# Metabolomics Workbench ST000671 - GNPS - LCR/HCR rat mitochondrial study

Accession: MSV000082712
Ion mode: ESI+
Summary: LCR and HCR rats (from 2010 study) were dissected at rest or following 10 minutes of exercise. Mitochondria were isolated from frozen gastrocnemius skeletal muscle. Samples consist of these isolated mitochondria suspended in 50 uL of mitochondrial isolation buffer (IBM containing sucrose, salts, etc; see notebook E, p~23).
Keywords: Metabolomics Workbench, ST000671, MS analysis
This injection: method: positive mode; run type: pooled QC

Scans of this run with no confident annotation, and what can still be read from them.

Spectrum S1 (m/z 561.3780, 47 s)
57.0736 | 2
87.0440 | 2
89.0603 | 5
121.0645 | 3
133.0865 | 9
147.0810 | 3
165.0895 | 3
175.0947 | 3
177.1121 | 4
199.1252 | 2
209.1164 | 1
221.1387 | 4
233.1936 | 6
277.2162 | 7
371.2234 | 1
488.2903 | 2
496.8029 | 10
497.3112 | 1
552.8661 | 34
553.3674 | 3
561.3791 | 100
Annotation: Low-mass fragments fit 133.0865 C6H13O3+, 89.0603 C4H9O2+, 87.0440 C4H7O2+. No confident formula. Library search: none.

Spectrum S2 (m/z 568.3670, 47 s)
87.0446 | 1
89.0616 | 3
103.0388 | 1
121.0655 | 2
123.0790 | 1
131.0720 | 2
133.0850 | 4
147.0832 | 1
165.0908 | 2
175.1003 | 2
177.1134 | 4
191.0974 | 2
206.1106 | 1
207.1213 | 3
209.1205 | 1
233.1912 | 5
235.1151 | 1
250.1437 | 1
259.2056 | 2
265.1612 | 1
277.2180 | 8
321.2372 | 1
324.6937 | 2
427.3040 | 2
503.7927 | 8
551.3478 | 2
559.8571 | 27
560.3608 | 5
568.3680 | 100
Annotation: Low-mass fragments fit 121.0655 C8H9O+, 103.0388 C4H7O3+, 87.0446 C4H7O2+. No confident formula. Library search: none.

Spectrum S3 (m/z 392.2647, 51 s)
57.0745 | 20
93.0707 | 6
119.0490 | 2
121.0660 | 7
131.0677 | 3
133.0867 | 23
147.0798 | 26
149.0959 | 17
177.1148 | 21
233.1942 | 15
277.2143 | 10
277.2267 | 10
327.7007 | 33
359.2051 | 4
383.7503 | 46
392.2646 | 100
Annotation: Low-mass fragments fit 133.0867 C6H13O3+, 93.0707 C7H9+. No confident formula. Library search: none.

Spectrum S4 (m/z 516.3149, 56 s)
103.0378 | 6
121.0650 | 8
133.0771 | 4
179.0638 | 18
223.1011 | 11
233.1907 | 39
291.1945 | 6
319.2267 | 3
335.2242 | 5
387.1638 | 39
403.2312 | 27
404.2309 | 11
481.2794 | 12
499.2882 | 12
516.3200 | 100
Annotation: Precursor loses NH3 to 499.2882, H2O + NH3 to 481.2794. Low-mass fragments fit 121.0650 C8H9O+. No confident formula. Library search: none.

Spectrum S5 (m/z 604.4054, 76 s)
57.0720 | 1
73.0299 | 3
89.0608 | 1
121.0644 | 2 C8H9O+
133.0856 | 3 C6H13O3+
147.0800 | 1 C10H11O+
165.0901 | 3
177.1109 | 2
191.1064 | 1 C12H15O2+
205.1058 | 2
209.1166 | 2 C12H17O3+
221.1383 | 1 C10H21O5+
233.1894 | 6 C16H25O+
249.1324 | 1 C11H21O6+
259.2035 | 1
277.2160 | 11 C18H29O2+
321.2423 | 2 C20H33O3+
359.2083 | 1 C18H31O7+
403.2296 | 1
447.2581 | 8 C22H39O9+
475.2544 | 1 C23H39O10+
559.3841 | 12 C30H55O9+ (loss of CH3NO)
587.3798 | 1 C31H55O10+ (loss of NH3)
602.4818 | 1
604.4044 | 100 precursor
Annotation: Ion formula probably C31H58NO10+. This spectrum alone may not be enough to confirm it. Estimated probability 0.68.
Ranked candidates for C31H54O10 [M+NH4]+: 0.32 CCCCCCCCCc1ccc(OCCOCCOCCOCCOCCOCCOCCOCC(=O)O)cc1 | 0.04 CCC(C)CCC(CC)c1ccc(OCCOCCOCCOCCOCCOCCOCCOCC(=O)O)cc1 | 0.64 other

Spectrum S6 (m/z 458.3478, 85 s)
121.0649 | 5 C8H9O+
133.0870 | 3
147.1022 | 2 C7H15O3+
165.0910 | 5 C10H13O2+
209.1166 | 5 C12H17O3+
233.1879 | 3
277.2163 | 2
291.2332 | 4
315.1800 | 20 C16H27O6+
329.1993 | 10
371.2457 | 3
385.2597 | 3 C21H37O6+ (loss of C4H11N)
441.3231 | 45 C25H45O6+ (loss of NH3)
458.3483 | 100 precursor
Annotation: [M+NH4]+ of C25H44O6; best candidate, uncertain: COCCOCCOCCOCCOCCOc1ccc(C(C)(C)CC(C)(C)C)cc1. Likely class: Benzene and substituted derivatives. Estimated probability 0.56.
Ranked candidates for C25H44O6 [M+NH4]+: 0.56 COCCOCCOCCOCCOCCOc1ccc(C(C)(C)CC(C)(C)C)cc1 | 0.04 CCCCCCC(C)(C)c1ccc(OCCOCCOCCOCCOCCO)cc1 | 0.03 CCC(C)(C)CC(C)(C)c1ccc(OCCOCCOCCOCCOCCO)cc1 (in silico) | 0.37 other

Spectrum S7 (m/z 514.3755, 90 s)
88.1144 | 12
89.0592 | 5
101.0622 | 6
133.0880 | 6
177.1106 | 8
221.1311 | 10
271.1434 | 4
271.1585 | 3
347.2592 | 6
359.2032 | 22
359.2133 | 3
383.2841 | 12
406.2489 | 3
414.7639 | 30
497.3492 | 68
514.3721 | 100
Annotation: Precursor loses NH3 to 497.3492. Low-mass fragments fit 89.0592 C4H9O2+. No confident formula. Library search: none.

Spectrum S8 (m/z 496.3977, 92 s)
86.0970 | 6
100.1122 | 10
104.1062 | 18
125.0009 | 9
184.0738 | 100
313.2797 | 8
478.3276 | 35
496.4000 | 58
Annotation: Low-mass fragments fit 104.1062 C5H14NO+, 100.1122 C6H14N+, 86.0970 C5H12N+. No confident formula. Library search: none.

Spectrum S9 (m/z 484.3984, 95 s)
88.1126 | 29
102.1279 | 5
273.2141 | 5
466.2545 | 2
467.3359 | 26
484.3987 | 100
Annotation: Low-mass fragments fit 102.1279 C6H16N+, 88.1126 C5H14N+. No confident formula. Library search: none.

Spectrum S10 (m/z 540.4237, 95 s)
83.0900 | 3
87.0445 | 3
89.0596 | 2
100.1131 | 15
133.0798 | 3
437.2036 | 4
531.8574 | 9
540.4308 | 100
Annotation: Low-mass fragments fit 89.0596 C4H9O2+, 87.0445 C4H7O2+. No confident formula. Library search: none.

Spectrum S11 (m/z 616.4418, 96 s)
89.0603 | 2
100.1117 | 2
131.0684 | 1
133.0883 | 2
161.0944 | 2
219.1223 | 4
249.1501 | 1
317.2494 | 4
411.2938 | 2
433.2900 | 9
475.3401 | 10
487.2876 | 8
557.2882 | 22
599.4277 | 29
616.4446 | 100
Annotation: Low-mass fragments fit 100.1117 C6H14N+, 89.0603 C4H9O2+. No confident formula. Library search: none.

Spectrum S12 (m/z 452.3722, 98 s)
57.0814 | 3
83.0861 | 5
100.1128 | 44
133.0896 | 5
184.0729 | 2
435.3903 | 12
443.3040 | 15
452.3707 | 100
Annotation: Low-mass fragments fit 100.1128 C6H14N+, 83.0861 C6H11+. No confident formula. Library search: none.

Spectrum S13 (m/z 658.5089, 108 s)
89.0637 | 2
133.0859 | 6 C6H13O3+
177.1118 | 3 C8H17O4+
184.0758 | 4 C12H10NO+
265.1674 | 1
309.1952 | 1
353.2191 | 1 C16H33O8+
371.2265 | 1 C16H35O9+
415.2557 | 1 C18H39O10+
459.2786 | 22 C20H43O11+
475.3009 | 2
599.3000 | 3
641.4810 | 2 C33H69O11+ (loss of NH3)
641.4973 | 1
658.5090 | 100 precursor
Annotation: Ion formula probably C33H72NO11+. Estimated probability 0.71.
Ranked candidates for C33H68O11 [M+NH4]+: 0.28 CCCCCCCCCCCC(C)OCCOCCOCCOCCOCCOCCOCCOCCOCCOCCO | 0.10 C13-Alcohol-10-ethoxylate, CCCCCCCCCCCCCOCCOCCOCCOCCOCCOCCOCCOCCOCCOCCO | 0.62 other

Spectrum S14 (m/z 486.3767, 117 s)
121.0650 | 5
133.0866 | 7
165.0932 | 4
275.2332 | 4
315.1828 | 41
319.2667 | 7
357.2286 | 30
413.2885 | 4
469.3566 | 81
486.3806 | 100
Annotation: Low-mass fragments fit 133.0866 C6H13O3+, 121.0650 C8H9O+. No confident formula. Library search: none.

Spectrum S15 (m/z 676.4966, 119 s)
89.0614 | 2
133.0867 | 6
165.0918 | 2 C10H13O2+
177.1141 | 5
221.1507 | 3
265.1715 | 2
289.2533 | 3 C20H33O+
333.2799 | 10 C22H37O2+
377.3060 | 3
491.2859 | 5 C24H43O10+
547.3478 | 13 C28H51O10+
603.4103 | 4 C32H59O10+ (loss of C4H11N)
659.4724 | 37 C36H67O10+ (loss of NH3)
676.4978 | 100 precursor
Annotation: C36H70NO10+; most likely C36H66O10 as [M+NH4]+. No structure assigned. Likely class: Benzene and substituted derivatives. Estimated probability 0.89.

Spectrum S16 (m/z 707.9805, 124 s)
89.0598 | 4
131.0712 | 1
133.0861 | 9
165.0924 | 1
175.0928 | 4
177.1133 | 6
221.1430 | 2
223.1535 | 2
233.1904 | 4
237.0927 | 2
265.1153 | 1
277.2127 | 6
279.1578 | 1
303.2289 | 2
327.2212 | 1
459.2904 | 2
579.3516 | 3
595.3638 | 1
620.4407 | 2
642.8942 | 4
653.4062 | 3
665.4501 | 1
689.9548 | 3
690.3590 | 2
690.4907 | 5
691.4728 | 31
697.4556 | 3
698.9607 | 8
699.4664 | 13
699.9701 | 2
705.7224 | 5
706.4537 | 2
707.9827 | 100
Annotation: Low-mass fragments fit 133.0861 C6H13O3+, 89.0598 C4H9O2+. No confident formula. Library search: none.
